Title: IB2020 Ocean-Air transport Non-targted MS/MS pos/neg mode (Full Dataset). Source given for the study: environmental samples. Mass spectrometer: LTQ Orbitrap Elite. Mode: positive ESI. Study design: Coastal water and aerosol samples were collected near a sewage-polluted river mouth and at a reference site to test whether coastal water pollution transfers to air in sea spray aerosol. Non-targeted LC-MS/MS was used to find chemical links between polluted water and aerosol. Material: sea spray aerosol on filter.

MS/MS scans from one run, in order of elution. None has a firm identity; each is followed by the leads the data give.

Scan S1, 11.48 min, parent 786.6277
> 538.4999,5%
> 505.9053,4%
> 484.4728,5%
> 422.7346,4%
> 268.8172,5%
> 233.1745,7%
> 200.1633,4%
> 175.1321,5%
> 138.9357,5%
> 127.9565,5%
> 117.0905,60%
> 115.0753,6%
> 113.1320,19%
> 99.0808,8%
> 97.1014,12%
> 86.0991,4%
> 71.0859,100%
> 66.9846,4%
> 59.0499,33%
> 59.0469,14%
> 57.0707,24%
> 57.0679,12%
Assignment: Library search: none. No confident formula. By mass alone: 117.0905 C6H13O2+, 115.0753 C6H11O2+, 113.1320 C8H17+, 97.1014 C7H13+.

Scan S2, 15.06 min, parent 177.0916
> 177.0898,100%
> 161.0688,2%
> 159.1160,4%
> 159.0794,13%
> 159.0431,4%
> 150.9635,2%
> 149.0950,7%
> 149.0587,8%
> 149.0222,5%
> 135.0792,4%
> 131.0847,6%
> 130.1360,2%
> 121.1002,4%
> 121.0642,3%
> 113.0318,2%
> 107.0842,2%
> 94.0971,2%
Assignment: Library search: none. No confident formula. By mass alone: 131.0847 C10H11+, 121.1002 C9H13+, 121.0642 C8H9O+.

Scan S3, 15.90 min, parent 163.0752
> 163.0750,100% [C10H11O2+ (precursor)]
> 146.0467,14%
> 145.1009,3%
> 145.0641,9% [C10H9O+ loss of H2O]
> 139.9815,20%
> 135.1164,1%
> 135.0798,10% [C9H11O+ loss of CO]
> 135.0438,9% [C8H7O2+ loss of C2H4]
> 133.0591,1%
> 121.1009,2%
> 121.0647,3% [C8H9O+ loss of C2H2O]
> 117.8876,1%
> 117.0698,3% [C9H9+ loss of CH2O2]
> 116.9659,3%
> 107.0853,4% [C8H11+ loss of C2O2]
> 107.0489,3% [C7H7O+ loss of C3H4O]
> 105.0332,2% [C7H5O+ loss of C3H6O]
> 101.9943,1%
> 93.0698,2% [C7H9+ loss of C3H2O2]
> 91.0544,2% [C7H7+ loss of C3H4O2]
> 57.9210,1%
Assignment: The ion is C10H11O2+.
